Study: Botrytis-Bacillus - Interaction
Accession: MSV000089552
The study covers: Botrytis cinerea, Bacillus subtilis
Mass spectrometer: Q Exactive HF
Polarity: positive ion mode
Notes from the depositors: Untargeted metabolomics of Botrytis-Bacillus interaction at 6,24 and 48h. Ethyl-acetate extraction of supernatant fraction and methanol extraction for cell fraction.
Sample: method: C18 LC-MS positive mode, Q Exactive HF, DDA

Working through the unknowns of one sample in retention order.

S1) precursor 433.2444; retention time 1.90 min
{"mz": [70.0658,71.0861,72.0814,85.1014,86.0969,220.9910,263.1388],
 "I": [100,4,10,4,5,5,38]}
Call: Tentatively CC(N)C(=O)NC(C(=O)N1CCCC1C(=O)NC(Cc1ccccc1)C(=O)O)C(C)C or a related isomer (C22H32N4O5, [M+H]+).
Annotated peaks: 263.1388 C14H19N2O3+; 86.0969 C5H12N+; 85.1014 C6H13+; 72.0814 C4H10N+; 71.0861 C5H11+; 70.0658 C4H8N+
Structure candidates for C22H32N4O5 [M+H]+, most likely first: 25% CC(N)C(=O)NC(C(=O)N1CCCC1C(=O)NC(Cc1ccccc1)C(=O)O)C(C)C; 4% CCC(C)C(NC(=O)CN)C(=O)N1CCCC1C(=O)NC(Cc1ccccc1)C(=O)O (in silico); 71% none of these

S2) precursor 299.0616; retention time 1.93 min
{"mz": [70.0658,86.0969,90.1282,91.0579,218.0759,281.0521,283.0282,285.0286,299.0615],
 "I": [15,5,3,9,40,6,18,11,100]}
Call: Mass differences fit H2O to 281.0521. By mass alone: 86.0969 C5H12N+.

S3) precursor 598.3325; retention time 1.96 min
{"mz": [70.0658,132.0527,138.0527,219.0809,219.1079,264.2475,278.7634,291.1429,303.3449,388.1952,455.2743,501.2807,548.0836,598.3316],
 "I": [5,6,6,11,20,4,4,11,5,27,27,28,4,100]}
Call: C28H45N7NaO6+; most likely C28H45N7O6 as [M+Na]+. No structure assigned. Class: Polypeptides. A better scan would help confirm this.
Annotated peaks: 598.3316 precursor; 501.2807 C23H38N6NaO5+; 455.2743 C22H36N6NaO3+; 291.1429 C12H20N4NaO3+; 70.0658 C4H8N+
Structure candidates for C28H45N7O6 [M+Na]+, most likely first: 30% CC(C)CC(NC(=O)C1CCCN1C(=O)C(CC(C)C)NC(=O)C(N)Cc1cnc[nH]1)C(=O)N1CCCC1C(=O)O; 3% CCC(C)C(NC(=O)C1CCCN1C(=O)C(NC(=O)C(N)Cc1cnc[nH]1)C(C)CC)C(=O)N1CCCC1C(=O)O (in silico); 67% none of these

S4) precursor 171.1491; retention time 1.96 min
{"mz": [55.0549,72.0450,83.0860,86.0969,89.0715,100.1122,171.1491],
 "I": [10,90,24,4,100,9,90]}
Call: C9H19N2O+; most likely C9H18N2O as [M+H]+. No structure assigned.
Annotated peaks: 171.1491 precursor; 100.1122 C6H14N+; 89.0715 C3H9N2O+; 86.0969 C5H12N+; 83.0860 C6H11+; 72.0450 C3H6NO+; 55.0549 C4H7+
Structure candidates for C9H18N2O [M+H]+, most likely first: 28% 3-Cyclohexyl-1,1-dimethylurea, CN(C)C(=O)NC1CCCCC1; 72% none of these

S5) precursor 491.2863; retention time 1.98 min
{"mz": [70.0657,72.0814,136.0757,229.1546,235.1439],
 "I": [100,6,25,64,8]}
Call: Best ion formula, uncertain: C25H39N4O6+.
Annotated peaks: 235.1439 C13H19N2O2+; 229.1546 C11H21N2O3+; 136.0757 C8H10NO+; 72.0814 C4H10N+; 70.0657 C4H8N+

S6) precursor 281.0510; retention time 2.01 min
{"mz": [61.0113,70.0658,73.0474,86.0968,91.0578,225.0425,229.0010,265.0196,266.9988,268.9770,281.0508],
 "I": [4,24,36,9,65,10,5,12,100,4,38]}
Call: Likely siloxane background ion.

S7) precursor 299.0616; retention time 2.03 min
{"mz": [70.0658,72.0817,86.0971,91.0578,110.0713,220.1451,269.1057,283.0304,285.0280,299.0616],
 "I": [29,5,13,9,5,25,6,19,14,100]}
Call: By mass alone: 110.0713 C5H8N3+, 86.0971 C5H12N+. Possible markers: 110.0713 (histidine immonium), 86.0971 (leucine or isoleucine immonium).

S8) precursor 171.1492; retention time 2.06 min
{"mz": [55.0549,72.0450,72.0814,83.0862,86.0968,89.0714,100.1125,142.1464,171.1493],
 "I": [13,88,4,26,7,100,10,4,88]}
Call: C9H19N2O+; most likely C9H18N2O as [M+H]+. No structure assigned.
Annotated peaks: 171.1493 precursor; 100.1125 C6H14N+; 89.0714 C3H9N2O+; 86.0968 C5H12N+; 83.0862 C6H11+; 72.0814 C4H10N+; 72.0450 C3H6NO+; 55.0549 C4H7+
Structure candidates for C9H18N2O [M+H]+, most likely first: 28% 3-Cyclohexyl-1,1-dimethylurea, CN(C)C(=O)NC1CCCCC1; 72% none of these

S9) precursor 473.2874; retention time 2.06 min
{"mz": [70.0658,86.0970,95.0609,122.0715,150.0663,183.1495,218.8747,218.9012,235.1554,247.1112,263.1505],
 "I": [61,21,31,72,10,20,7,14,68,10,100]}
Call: By mass alone: 122.0715 C6H8N3+, 95.0609 C5H7N2+, 86.0970 C5H12N+. Possible markers: 86.0970 (leucine or isoleucine immonium).

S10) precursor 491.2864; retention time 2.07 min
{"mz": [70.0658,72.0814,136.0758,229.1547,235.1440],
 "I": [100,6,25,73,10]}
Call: Best ion formula, uncertain: C25H39N4O6+.
Annotated peaks: 235.1440 C13H19N2O2+; 229.1547 C11H21N2O3+; 136.0758 C8H10NO+; 72.0814 C4H10N+; 70.0658 C4H8N+

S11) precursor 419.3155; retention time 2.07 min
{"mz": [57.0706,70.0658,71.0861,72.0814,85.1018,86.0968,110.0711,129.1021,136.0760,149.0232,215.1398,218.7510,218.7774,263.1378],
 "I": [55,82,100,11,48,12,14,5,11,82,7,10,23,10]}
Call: By mass alone: 149.0232 C8H5O3+, 136.0760 C8H10NO+, 129.1021 C6H13N2O+, 110.0711 C5H8N3+, 86.0968 C5H12N+, 85.1018 C6H13+, 72.0814 C4H10N+. Possible markers: 149.0232 (phthalate).

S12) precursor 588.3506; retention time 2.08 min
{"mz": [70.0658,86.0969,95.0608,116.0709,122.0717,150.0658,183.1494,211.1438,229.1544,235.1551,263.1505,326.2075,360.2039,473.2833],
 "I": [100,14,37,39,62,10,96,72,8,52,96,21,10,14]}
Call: C29H46N7O6+; most likely C29H45N7O6 as [M+H]+. No structure assigned.
Annotated peaks: 360.2039 C18H26N5O3+; 326.2075 C16H28N3O4+; 263.1505 C13H19N4O2+; 229.1544 C11H21N2O3+; 211.1438 C11H19N2O2+; 183.1494 C10H19N2O+; 150.0658 C7H8N3O+; 122.0717 C6H8N3+; 116.0709 C5H10NO2+; 95.0608 C5H7N2+; 86.0969 C5H12N+; 70.0658 C4H8N+

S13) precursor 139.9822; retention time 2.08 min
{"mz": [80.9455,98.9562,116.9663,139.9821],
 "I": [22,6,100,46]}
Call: Likely inorganic or metal-containing ion.

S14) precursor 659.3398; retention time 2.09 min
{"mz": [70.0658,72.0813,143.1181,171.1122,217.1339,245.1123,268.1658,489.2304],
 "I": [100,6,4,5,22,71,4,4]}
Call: Likely CC(NC(=O)C(N)C(C)C)C(=O)N1CCCC1C(=O)NC(Cc1ccccc1)C(=O)N1CCCC1C(=O)NC(CCC(=O)O)C(=O)O or a close isomer (C32H46N6O9, [M+H]+). Class: Carboxylic acids and derivatives.
Annotated peaks: 489.2304 C19H33N6O9+; 268.1658 C13H22N3O3+; 245.1123 C8H15N5O4+•; 217.1339 C13H17N2O+; 143.1181 C7H15N2O+; 72.0813 C4H10N+; 70.0658 C4H8N+
Structure candidates for C32H46N6O9 [M+H]+, most likely first: 74% CC(NC(=O)C(N)C(C)C)C(=O)N1CCCC1C(=O)NC(Cc1ccccc1)C(=O)N1CCCC1C(=O)NC(CCC(=O)O)C(=O)O; 26% none of these

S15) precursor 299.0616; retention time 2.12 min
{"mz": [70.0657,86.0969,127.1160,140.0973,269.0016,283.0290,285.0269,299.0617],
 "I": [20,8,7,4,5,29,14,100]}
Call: By mass alone: 86.0969 C5H12N+, 70.0657 C4H8N+. Possible markers: 86.0969 (leucine or isoleucine immonium), 70.0657 (proline immonium).
